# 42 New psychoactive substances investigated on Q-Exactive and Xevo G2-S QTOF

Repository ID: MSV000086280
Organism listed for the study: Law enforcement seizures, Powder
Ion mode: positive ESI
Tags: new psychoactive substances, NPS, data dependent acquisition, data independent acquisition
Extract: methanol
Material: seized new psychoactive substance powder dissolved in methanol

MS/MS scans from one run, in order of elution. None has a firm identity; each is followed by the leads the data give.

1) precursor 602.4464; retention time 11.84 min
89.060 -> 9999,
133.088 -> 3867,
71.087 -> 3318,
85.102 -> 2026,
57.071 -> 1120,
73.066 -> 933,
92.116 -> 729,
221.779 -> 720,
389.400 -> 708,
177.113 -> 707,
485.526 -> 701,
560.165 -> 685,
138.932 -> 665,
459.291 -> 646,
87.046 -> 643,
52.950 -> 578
Tentatively CCCCCCCCCOCCOCCOCCOCCOCCOCCOCCOCCOCCOCCO (C29H60O11, [M+NH4]+). Class: Organooxygen compounds. Confidence 0.58.
Fragment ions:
- 177.113 = C8H17O4+
- 133.088 = C6H13O3+
- 89.060 = C4H9O2+
- 87.046 = C4H7O2+
- 85.102 = C6H13+
- 73.066 = C4H9O+
- 71.087 = C5H11+
- 57.071 = C4H9+
Structure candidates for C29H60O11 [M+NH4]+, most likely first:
- CCCCCCCCCOCCOCCOCCOCCOCCOCCOCCOCCOCCOCCO 0.58
- none of these 0.42

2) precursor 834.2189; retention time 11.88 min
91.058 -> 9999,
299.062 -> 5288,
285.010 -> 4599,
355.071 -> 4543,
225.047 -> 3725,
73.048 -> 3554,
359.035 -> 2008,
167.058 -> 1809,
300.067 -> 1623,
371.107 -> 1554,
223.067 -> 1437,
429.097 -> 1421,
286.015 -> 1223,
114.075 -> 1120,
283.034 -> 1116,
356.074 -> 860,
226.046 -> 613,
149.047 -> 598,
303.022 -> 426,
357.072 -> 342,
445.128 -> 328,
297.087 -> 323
Reads as siloxane background ion. Confidence 0.95.

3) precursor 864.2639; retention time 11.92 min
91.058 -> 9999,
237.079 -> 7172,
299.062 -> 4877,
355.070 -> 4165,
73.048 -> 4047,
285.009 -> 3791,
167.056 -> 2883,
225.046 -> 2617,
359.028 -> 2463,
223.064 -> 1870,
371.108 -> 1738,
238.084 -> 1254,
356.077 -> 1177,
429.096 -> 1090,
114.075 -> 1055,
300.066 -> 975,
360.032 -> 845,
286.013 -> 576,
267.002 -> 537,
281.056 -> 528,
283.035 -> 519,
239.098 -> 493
Reads as siloxane background ion. Confidence 0.95.

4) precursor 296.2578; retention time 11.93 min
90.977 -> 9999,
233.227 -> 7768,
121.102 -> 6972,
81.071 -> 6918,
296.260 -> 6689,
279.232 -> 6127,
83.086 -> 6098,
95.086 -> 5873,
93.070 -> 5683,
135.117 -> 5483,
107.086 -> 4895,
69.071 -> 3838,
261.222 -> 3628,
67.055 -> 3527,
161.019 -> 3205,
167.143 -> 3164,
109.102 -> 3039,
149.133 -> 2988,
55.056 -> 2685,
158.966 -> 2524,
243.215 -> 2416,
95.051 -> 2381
Ion formula C18H34NO2+; adduct and structure open. Confidence 0.98.
Fragment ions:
- 296.260 = C18H34NO2+ (precursor)
- 279.232 = C18H31O2+ loss of NH3
- 261.222 = C18H29O+ loss of H2O + NH3
- 233.227 = C17H29+ loss of CH5NO2
- 167.143 = C11H19O+
- 149.133 = C11H17+
- 135.117 = C10H15+
- 121.102 = C9H13+
- 109.102 = C8H13+
- 107.086 = C8H11+
- 95.086 = C7H11+
- 95.051 = C6H7O+
- 93.070 = C7H9+
- 83.086 = C6H11+
- 81.071 = C6H9+
- 69.071 = C5H9+
- 67.055 = C5H7+
- 55.056 = C4H7+

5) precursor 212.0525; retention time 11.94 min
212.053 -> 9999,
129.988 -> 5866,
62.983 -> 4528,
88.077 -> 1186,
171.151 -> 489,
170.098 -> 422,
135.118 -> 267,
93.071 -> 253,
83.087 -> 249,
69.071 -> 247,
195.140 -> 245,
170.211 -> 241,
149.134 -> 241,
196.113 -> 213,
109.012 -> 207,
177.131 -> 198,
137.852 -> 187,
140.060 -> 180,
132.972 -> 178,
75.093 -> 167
Not annotated.

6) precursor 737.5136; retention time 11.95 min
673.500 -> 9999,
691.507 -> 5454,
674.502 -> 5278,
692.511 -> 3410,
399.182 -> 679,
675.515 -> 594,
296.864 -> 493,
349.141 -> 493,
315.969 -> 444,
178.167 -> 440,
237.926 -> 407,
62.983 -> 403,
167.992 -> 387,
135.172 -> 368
Losses from the precursor: CH2O2 to 691.507, CH2O2 + H2O to 673.500. Tentative formulas, best first: C44H69N2O7+ (score 0.23, explains 76%).

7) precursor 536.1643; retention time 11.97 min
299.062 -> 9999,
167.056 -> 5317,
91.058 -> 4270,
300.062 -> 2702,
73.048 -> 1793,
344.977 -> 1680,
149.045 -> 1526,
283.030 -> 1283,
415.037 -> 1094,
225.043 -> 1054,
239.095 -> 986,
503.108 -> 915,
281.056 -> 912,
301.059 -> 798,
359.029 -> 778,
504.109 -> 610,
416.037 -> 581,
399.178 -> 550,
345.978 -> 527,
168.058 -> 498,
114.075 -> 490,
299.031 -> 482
Reads as siloxane background ion. Confidence 0.95.

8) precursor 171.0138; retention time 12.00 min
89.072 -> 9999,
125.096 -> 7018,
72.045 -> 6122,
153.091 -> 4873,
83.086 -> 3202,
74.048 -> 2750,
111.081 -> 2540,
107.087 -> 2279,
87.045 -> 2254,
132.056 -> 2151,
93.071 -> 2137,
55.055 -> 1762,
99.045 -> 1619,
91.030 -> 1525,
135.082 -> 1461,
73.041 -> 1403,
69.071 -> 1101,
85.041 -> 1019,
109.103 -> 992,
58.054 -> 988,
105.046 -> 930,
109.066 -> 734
Unknown.

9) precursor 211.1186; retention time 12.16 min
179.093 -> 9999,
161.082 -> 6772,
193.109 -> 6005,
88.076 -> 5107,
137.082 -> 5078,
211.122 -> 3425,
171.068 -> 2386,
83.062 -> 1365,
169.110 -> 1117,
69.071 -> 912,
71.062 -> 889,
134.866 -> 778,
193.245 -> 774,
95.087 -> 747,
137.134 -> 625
Ion C9H15N4O2+, likely [M+H]+ of C9H14N4O2; structure open. Confidence 0.87.
Fragment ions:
- 211.122 = C9H15N4O2+ (precursor)
- 193.109 = C9H13N4O+ loss of H2O
- 179.093 = C8H11N4O+ loss of CH4O
- 161.082 = C8H9N4+ loss of CH6O2
- 137.082 = C6H9N4+ loss of C3H6O2
- 95.087 = C7H11+
- 88.076 = C4H10NO+
- 83.062 = C4H7N2+
- 71.062 = C3H7N2+
- 69.071 = C5H9+

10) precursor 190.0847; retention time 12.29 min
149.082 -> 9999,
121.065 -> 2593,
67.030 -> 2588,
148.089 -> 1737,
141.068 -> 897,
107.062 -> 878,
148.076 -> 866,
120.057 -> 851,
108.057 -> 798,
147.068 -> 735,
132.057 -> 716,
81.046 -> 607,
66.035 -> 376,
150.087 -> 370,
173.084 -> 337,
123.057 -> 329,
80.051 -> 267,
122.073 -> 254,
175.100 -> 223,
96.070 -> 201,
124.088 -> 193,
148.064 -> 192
Fragments with one fitting formula: 81.046 C4H5N2+, 67.030 C3H3N2+.

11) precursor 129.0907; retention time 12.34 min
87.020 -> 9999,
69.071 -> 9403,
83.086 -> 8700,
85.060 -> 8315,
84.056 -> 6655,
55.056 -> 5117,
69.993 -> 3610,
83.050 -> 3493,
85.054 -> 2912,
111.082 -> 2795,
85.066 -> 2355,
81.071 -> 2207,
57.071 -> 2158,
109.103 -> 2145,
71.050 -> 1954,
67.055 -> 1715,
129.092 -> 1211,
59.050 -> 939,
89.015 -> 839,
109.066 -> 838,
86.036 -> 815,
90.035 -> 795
Ion C7H13O2+, likely [M+H]+ of C7H12O2; structure open. Confidence 0.85.
Fragment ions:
- 129.092 = C7H13O2+ (precursor)
- 111.082 = C7H11O+ loss of H2O
- 85.066 = C5H9O+ loss of C2H4O
- 83.086 = C6H11+ loss of CH2O2
- 83.050 = C5H7O+ loss of C2H6O
- 81.071 = C6H9+ loss of CH4O2
- 71.050 = C4H7O+ loss of C3H6O
- 69.071 = C5H9+ loss of C2H4O2
- 67.055 = C5H7+ loss of C2H6O2
- 59.050 = C3H7O+ loss of C4H6O
- 57.071 = C4H9+ loss of C3H4O2
- 55.056 = C4H7+ loss of C3H6O2

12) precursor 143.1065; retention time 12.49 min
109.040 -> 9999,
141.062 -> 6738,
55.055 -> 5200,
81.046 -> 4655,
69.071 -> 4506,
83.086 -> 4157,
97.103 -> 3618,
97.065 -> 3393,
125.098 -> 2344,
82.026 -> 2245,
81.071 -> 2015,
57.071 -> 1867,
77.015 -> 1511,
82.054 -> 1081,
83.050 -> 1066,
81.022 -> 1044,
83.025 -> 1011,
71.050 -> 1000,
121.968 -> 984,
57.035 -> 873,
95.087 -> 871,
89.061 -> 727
Ion C8H15O2+, likely [M+H]+ of C8H14O2; structure open. Confidence 0.95.
Fragment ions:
- 125.098 = C8H13O+ loss of H2O
- 97.103 = C7H13+ loss of CH2O2
- 97.065 = C6H9O+ loss of C2H6O
- 95.087 = C7H11+ loss of CH4O2
- 83.086 = C6H11+ loss of C2H4O2
- 83.050 = C5H7O+ loss of C3H8O
- 81.071 = C6H9+ loss of C2H6O2
- 71.050 = C4H7O+ loss of C4H8O
- 69.071 = C5H9+ loss of C3H6O2
- 57.071 = C4H9+ loss of C4H6O2
- 57.035 = C3H5O+ loss of C5H10O
- 55.055 = C4H7+ loss of C4H8O2
